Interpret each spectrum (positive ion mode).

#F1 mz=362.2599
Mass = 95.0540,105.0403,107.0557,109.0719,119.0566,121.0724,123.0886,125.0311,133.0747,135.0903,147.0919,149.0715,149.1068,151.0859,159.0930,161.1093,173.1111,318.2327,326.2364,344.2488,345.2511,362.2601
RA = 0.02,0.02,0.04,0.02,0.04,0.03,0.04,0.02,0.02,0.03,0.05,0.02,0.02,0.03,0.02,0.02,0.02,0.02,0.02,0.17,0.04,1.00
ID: Losses from the precursor: H2O to 344.2488. Low-mass fragments fit 147.0919 C9H11N2+. No formula scored well. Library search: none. Elutes at 3.9 min.

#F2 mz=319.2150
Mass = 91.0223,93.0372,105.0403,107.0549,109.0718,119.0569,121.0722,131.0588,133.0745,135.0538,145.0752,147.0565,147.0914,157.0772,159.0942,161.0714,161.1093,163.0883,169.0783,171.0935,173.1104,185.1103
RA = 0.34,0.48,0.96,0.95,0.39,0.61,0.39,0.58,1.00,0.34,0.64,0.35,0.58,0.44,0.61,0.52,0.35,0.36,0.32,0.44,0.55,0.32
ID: Low-mass fragments fit 147.0914 C9H11N2+. No formula scored well. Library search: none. Elutes at 4.0 min.

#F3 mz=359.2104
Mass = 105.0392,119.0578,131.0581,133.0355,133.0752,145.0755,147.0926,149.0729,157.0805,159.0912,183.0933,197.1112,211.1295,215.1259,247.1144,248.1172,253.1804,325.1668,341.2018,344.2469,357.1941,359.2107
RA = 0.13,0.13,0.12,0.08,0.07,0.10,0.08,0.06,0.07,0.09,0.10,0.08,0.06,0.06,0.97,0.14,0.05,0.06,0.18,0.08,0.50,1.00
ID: Low-mass fragments fit 159.0912 C10H11N2+, 145.0755 C9H9N2+. No formula scored well. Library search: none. Elutes at 4.0 min.

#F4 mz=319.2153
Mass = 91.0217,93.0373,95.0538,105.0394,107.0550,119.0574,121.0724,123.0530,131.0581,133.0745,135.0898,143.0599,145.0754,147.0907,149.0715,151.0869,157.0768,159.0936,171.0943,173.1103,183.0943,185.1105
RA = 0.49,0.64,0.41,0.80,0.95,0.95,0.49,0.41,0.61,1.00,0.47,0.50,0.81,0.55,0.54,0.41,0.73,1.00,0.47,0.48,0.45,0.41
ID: Low-mass fragments fit 143.0599 C9H7N2+. No formula scored well. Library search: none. Elutes at 4.0 min.

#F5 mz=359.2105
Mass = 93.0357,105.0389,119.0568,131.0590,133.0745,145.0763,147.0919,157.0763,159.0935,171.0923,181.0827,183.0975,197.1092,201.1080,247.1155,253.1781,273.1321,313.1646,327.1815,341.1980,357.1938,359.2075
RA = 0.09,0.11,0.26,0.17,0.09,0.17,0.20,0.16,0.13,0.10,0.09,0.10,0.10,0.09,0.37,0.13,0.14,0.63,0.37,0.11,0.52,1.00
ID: Low-mass fragments fit 157.0763 C10H9N2+, 147.0919 C9H11N2+, 145.0763 C9H9N2+. No formula scored well. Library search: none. Elutes at 4.0 min.

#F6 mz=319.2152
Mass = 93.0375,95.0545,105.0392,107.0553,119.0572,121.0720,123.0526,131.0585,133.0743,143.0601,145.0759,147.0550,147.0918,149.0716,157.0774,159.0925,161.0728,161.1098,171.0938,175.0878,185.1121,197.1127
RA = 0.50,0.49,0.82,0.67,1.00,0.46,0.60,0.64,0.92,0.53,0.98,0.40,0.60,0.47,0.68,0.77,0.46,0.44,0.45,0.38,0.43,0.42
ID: Low-mass fragments fit 147.0918 C9H11N2+, 145.0759 C9H9N2+, 143.0601 C9H7N2+. No formula scored well. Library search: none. Elutes at 4.0 min.

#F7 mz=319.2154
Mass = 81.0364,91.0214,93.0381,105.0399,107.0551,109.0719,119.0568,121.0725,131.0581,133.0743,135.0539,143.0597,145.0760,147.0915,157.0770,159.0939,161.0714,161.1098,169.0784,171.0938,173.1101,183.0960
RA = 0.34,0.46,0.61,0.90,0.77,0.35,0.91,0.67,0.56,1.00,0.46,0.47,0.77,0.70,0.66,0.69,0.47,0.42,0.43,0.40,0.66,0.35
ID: Low-mass fragments fit 147.0915 C9H11N2+, 145.0760 C9H9N2+. No formula scored well. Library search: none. Elutes at 4.1 min.

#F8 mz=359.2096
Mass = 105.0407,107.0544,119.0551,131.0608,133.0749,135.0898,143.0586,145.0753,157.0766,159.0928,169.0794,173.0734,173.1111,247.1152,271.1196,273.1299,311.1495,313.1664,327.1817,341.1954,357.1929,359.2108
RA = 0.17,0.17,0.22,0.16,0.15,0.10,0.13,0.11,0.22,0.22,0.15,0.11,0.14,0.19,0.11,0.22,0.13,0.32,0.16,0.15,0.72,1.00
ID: Losses from the precursor: CH4O to 327.1817, C2H6O to 313.1664. Low-mass fragments fit 131.0608 C8H7N2+. No formula scored well. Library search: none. Elutes at 4.1 min.

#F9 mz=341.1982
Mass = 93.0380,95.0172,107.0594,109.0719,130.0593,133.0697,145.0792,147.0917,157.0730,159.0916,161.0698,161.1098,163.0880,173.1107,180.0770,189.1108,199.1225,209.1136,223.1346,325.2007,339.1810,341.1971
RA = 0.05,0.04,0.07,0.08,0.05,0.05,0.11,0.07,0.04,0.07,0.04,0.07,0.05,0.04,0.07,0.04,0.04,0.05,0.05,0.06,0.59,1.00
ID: Low-mass fragments fit 159.0916 C10H11N2+, 147.0917 C9H11N2+. No formula scored well. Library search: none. Elutes at 4.1 min.

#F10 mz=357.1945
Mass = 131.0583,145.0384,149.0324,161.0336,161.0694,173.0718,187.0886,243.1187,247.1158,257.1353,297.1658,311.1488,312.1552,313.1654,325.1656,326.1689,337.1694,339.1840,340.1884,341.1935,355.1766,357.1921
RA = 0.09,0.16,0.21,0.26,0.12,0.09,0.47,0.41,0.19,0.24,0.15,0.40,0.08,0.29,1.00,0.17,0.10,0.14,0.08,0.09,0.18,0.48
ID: Losses from the precursor: H2O to 339.1840. No formula scored well. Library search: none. Elutes at 4.1 min.

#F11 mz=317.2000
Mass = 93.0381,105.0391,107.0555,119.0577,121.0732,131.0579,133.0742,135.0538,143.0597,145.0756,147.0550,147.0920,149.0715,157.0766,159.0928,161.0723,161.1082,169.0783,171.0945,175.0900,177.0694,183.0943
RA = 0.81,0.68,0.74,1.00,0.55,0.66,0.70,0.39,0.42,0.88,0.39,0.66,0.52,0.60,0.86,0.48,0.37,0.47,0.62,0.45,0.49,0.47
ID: Low-mass fragments fit 147.0920 C9H11N2+, 145.0756 C9H9N2+. No formula scored well. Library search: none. Elutes at 4.1 min.

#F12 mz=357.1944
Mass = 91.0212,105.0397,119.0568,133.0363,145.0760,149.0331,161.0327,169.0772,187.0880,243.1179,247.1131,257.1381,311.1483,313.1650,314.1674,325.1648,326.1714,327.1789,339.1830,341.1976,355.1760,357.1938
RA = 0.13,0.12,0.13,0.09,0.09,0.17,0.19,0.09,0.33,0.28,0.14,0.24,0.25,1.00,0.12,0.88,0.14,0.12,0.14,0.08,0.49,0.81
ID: Losses from the precursor: H2O to 339.1830. Low-mass fragments fit 145.0760 C9H9N2+. No formula scored well. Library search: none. Elutes at 4.1 min.

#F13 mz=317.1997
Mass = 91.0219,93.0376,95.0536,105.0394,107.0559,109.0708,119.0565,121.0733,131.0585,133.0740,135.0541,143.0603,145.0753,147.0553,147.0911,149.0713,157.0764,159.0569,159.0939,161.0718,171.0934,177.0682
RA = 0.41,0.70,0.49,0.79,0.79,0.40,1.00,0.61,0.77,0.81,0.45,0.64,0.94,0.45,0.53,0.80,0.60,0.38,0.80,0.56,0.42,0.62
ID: Low-mass fragments fit 157.0764 C10H9N2+, 143.0603 C9H7N2+. No formula scored well. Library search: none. Elutes at 4.1 min.

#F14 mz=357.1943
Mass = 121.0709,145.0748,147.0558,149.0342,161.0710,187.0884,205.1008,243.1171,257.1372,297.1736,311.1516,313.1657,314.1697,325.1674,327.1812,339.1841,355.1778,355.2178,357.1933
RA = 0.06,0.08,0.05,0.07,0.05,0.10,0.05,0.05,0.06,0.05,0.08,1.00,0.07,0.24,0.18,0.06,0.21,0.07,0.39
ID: Losses from the precursor: CH4O to 325.1674. Low-mass fragments fit 149.0342 C7H5N2O2+. No formula scored well. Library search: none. Elutes at 4.1 min.

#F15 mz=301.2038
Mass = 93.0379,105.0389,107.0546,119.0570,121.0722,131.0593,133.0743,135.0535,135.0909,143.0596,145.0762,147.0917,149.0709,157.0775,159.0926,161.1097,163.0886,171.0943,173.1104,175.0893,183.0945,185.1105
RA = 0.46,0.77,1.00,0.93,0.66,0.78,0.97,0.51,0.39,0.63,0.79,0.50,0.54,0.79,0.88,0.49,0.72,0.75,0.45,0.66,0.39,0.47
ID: Low-mass fragments fit 147.0917 C9H11N2+, 145.0762 C9H9N2+. No formula scored well. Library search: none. Elutes at 4.2 min.

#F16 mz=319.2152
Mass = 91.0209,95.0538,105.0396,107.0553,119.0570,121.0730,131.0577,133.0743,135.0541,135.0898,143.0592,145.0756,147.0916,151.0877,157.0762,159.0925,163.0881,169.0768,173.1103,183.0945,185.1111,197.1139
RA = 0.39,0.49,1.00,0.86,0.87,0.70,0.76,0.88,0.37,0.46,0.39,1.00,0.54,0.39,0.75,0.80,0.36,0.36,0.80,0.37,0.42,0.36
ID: Low-mass fragments fit 157.0762 C10H9N2+, 147.0916 C9H11N2+, 145.0756 C9H9N2+. No formula scored well. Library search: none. Elutes at 4.2 min.

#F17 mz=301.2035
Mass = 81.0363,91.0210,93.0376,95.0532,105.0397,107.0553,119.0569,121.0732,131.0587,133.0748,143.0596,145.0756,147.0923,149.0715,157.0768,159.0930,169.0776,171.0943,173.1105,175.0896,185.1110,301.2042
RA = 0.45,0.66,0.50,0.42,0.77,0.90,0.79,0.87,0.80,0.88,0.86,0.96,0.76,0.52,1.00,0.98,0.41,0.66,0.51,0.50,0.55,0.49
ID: Low-mass fragments fit 145.0756 C9H9N2+. No formula scored well. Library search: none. Elutes at 4.2 min.

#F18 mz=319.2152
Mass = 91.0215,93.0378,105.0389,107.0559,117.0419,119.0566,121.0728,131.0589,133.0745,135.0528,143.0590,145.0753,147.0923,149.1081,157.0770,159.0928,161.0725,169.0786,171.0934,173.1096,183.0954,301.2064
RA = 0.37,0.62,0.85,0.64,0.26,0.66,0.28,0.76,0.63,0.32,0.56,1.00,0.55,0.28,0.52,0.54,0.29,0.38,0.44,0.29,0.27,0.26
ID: No formula scored well. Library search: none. Elutes at 4.2 min.

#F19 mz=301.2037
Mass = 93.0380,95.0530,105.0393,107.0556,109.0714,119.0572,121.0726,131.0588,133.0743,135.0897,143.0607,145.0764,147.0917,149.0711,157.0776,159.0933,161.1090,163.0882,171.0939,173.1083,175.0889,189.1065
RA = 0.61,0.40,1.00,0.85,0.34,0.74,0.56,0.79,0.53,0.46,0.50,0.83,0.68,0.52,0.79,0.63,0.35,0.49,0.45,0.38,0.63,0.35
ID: Low-mass fragments fit 147.0917 C9H11N2+, 145.0764 C9H9N2+, 143.0607 C9H7N2+. No formula scored well. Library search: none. Elutes at 4.2 min.

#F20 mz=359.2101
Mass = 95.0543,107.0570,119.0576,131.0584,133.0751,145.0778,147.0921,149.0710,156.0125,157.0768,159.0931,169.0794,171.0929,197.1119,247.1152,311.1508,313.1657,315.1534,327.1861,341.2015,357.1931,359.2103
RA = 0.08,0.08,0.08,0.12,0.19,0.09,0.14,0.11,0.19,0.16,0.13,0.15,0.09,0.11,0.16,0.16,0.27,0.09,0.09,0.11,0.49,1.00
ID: Low-mass fragments fit 147.0921 C9H11N2+. No formula scored well. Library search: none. Elutes at 4.2 min.

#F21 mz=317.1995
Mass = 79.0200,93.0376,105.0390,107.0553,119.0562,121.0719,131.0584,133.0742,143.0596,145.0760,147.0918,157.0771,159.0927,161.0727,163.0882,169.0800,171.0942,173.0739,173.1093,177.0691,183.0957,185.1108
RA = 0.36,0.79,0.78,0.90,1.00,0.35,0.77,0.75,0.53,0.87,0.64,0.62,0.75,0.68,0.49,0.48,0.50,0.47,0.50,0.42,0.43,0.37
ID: Low-mass fragments fit 147.0918 C9H11N2+, 145.0760 C9H9N2+. No formula scored well. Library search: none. Elutes at 4.2 min.

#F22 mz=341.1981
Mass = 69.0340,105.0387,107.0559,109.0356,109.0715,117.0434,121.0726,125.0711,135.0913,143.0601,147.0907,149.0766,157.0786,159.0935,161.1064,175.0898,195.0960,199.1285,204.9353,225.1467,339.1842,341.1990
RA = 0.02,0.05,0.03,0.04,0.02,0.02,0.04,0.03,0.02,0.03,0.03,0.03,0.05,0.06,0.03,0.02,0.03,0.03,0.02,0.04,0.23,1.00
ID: Low-mass fragments fit 143.0601 C9H7N2+, 135.0913 C8H11N2+, 125.0711 C6H9N2O+. No formula scored well. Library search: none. Elutes at 4.3 min.

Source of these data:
Organism or sample type: Lobophytum sp.
Instrument: maXis
Material: soft coral extract
Project: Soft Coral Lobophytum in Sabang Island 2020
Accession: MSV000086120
